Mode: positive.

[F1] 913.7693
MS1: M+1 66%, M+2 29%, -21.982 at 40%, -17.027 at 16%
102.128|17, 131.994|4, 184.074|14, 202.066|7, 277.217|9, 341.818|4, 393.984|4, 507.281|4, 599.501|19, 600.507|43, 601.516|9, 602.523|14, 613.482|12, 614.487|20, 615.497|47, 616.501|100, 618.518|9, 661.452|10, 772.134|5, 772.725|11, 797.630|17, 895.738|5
Best ion formula, uncertain: C57H102NO7+. The selected precursor is its M+1 isotope peak. Eluted at 10.1 min. CE 23.

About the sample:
Species: Homo sapiens
MS platform: Thermo Orbitrap Exploris 240
Strain: HFF-hTERT fibroblasts
Time: 72 hours post infection
Material: cultured fibroblast cells
Treatment: HCMV infection (TB40/E-GFP)
Sample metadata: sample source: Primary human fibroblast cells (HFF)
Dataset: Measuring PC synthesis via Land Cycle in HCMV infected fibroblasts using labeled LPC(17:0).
